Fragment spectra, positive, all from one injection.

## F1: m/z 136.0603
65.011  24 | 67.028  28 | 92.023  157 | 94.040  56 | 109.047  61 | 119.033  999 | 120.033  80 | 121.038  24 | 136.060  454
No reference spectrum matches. Candidate ion formulas, none certain: C4H10NO4+ (44% of fragment height). Losses from the precursor: NH3 to 119.033. Eluted at 18 s.

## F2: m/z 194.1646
108.081  58 | 110.083  38 | 111.090  853 C6H11N2+ | 112.095  66 | 125.106  732 C7H13N2+ | 126.113  999 | 127.116  93 | 138.066  51 | 194.165  140 precursor
Ion formula probably C11H20N3+. This spectrum alone may not be enough to confirm it. (p = 0.83). Eluted at 82 s.

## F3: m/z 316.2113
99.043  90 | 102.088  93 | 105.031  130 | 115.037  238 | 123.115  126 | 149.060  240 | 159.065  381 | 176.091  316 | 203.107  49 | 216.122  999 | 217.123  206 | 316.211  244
Composition C16H30NO5+; not identified further. A better scan would help confirm this. Eluted at 87 s.

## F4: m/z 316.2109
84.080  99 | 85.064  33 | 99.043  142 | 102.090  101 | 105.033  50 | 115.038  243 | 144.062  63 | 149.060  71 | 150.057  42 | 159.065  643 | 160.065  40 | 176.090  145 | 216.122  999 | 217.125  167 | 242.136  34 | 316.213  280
Composition C16H30NO5+; not identified further. A better scan would help confirm this. Eluted at 89 s.

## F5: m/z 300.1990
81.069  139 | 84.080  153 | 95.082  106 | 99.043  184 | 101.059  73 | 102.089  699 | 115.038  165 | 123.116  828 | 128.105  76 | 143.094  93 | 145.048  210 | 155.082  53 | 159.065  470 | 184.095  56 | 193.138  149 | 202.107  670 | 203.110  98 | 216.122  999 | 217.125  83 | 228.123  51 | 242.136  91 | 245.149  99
Probably not a sample metabolite as such: magnesium adduct ion, MgC12H31NO4Na+. (p = 0.56). Eluted at 157 s.

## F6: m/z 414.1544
81.069  40 C6H9+ | 124.038  286 C6H6NO2+ | 149.057  25 | 161.057  23 | 163.040  51 | 167.033  999 C8H7O4+ | 168.036  98 | 175.075  33 | 177.054  23 | 191.033  21 | 193.047  59 C10H9O4+ | 195.028  380 C9H7O5+ | 196.030  31 | 205.048  32 | 273.110  35 | 414.154  81 precursor
Likely formula C22H23NO7 ([M+H]+, ion C22H24NO7+). (p = 0.77). Eluted at 178 s.

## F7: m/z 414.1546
121.061  44 | 124.038  316 C6H6NO2+ | 131.050  46 | 137.094  50 C9H13O+ | 163.041  47 | 167.032  999 C8H7O4+ | 168.035  102 | 175.074  130 C11H11O2+ | 179.035  42 | 181.088  41 | 193.049  107 | 195.028  465 | 205.047  77 C11H9O4+ | 209.077  88 | 255.120  72 C13H19O5+ | 273.109  92 C16H17O4+ | 283.112  45 | 351.086  44 | 367.078  47 | 414.155  184 precursor
Likely formula C22H23NO7 ([M+H]+, ion C22H24NO7+). (p = 0.75). Eluted at 181 s.

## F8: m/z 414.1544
81.069  34 | 124.038  241 C6H6NO2+ | 163.037  38 | 167.033  999 C8H7O4+ | 168.036  78 | 175.073  34 | 191.033  33 | 193.048  57 C10H9O4+ | 195.028  464 C9H7O5+ | 196.031  36 | 205.048  32 | 255.102  23 | 273.110  41 C16H17O4+ | 414.155  65 precursor
Likely formula C22H23NO7 ([M+H]+, ion C22H24NO7+). (p = 0.77). Eluted at 182 s.

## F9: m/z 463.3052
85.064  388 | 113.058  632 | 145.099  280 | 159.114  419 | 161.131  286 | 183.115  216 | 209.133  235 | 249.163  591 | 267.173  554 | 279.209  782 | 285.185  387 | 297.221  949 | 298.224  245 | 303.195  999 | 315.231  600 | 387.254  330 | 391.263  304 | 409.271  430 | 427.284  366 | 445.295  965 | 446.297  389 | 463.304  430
Composition C27H43O6+; not identified further. A better scan would help confirm this. Eluted at 184 s.

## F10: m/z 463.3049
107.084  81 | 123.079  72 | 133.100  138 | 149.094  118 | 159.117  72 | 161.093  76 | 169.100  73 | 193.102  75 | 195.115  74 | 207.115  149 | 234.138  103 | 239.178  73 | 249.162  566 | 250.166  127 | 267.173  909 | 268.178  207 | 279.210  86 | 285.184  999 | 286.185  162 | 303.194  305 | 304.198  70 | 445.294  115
Composition C27H43O6+; not identified further. A better scan would help confirm this. Eluted at 187 s.

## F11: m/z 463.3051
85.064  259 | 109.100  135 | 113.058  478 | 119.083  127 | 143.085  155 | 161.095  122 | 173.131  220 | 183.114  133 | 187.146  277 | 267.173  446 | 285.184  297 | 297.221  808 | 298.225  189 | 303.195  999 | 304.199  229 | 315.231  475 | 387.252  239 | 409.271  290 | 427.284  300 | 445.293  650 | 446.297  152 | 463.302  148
Composition C27H43O6+; not identified further. A better scan would help confirm this. Eluted at 191 s.

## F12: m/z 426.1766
136.060  999 | 137.060  77 | 163.037  32 | 167.033  443 | 168.038  24 | 177.055  21 | 191.031  28 | 193.048  37 | 195.027  218 C9H7O5+ | 205.046  36 | 209.076  20 | 229.120  38 | 273.112  37 | 426.176  116 precursor
Likely formula C21H23N5O5 ([M+H]+, ion C21H24N5O5+). (p = 0.86). Eluted at 193 s.
Chance of each structure for C21H23N5O5 [M+H]+: CC1CCCC(n2cnc3c(N)ncnc32)CC(=O)c2c(O)cc(O)cc2CC(=O)O1 (in silico) (17%) | other (83%)

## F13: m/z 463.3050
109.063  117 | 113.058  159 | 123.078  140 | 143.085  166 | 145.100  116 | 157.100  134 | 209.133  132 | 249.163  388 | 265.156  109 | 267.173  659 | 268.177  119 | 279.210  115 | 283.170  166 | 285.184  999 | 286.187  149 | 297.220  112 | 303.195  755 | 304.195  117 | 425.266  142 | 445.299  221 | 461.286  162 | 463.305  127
Composition C27H43O6+; not identified further. A better scan would help confirm this. Eluted at 195 s.

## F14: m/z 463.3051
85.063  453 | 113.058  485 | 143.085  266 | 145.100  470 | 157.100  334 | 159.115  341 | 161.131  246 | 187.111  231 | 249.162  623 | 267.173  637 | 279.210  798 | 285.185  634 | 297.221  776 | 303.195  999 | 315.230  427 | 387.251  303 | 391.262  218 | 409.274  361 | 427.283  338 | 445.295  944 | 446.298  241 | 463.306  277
Likely formula C27H42O6 ([M+H]+, ion C27H43O6+). Eluted at 197 s.

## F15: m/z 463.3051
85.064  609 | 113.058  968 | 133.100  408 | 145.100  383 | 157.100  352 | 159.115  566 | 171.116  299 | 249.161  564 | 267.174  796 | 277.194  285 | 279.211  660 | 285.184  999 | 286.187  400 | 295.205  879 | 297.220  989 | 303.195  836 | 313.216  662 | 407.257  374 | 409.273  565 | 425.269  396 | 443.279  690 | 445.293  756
Ion formula probably C27H43O6+. Eluted at 199 s.

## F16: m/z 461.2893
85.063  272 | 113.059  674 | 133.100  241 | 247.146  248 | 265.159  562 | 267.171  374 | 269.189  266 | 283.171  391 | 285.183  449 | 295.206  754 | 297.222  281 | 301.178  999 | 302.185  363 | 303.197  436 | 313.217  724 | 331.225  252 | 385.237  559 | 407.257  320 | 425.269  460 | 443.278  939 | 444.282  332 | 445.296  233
Ion formula probably C27H41O6+. A better scan would help confirm this. Eluted at 201 s.

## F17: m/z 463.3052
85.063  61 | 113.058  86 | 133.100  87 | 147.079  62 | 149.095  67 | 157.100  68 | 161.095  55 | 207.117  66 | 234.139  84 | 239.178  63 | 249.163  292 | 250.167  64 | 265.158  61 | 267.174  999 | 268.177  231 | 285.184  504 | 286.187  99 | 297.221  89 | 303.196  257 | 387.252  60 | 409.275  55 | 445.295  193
Composition C27H43O6+; not identified further. A better scan would help confirm this. Eluted at 203 s.

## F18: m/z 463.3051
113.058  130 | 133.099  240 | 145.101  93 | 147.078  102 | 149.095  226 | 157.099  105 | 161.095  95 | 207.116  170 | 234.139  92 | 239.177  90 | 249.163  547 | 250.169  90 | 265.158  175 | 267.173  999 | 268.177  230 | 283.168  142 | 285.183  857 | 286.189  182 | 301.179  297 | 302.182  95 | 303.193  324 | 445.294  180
Likely formula C27H42O6 ([M+H]+, ion C27H43O6+). Eluted at 204 s.

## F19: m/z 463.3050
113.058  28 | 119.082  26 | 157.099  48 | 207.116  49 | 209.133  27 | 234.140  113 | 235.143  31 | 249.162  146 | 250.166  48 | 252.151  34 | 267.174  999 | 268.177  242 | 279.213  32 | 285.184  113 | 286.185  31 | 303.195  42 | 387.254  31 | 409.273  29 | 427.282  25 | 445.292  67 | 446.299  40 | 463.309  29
Composition C27H43O6+; not identified further. A better scan would help confirm this. Some main peaks are unassigned, so the spectrum may be mixed. Eluted at 214 s.

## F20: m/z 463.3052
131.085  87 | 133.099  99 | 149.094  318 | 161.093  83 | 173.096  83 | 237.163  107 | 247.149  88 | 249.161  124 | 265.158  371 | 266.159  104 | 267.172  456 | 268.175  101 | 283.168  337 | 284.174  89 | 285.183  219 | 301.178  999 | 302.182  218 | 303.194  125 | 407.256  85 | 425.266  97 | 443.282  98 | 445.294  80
Composition C27H43O6+; not identified further. Eluted at 216 s.

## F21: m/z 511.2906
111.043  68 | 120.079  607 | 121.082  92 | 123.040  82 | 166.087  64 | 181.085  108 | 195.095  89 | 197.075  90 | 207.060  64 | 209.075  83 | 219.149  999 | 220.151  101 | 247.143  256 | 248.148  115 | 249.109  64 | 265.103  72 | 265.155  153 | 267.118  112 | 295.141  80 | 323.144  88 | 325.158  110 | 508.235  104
Ion formula probably C28H39N4O5+. Eluted at 226 s.

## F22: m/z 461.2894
95.048  81 C6H7O+ | 99.042  133 C5H7O2+ | 113.059  164 C6H9O2+ | 123.039  91 | 133.099  117 | 149.058  126 C9H9O2+ | 177.053  182 C10H9O3+ | 207.064  999 C11H11O4+ | 208.067  150 | 245.080  128 | 247.095  150 C14H15O4+ | 265.157  135 | 273.112  107 | 283.169  122 | 301.178  758 C19H25O3+ | 302.184  118 | 329.211  178 | 367.190  79 | 383.218  109 C24H31O4+ | 423.261  89 | 441.260  105 | 443.278  79
Ion formula probably C27H41O6+. (p = 0.83). Eluted at 226 s.

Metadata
Species: Exophiala bonariae
Instrument: impact HD
Preparation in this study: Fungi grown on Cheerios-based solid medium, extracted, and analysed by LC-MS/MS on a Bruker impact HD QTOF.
Medium: Cheerios-based medium
Material: fungal culture extract
Dataset: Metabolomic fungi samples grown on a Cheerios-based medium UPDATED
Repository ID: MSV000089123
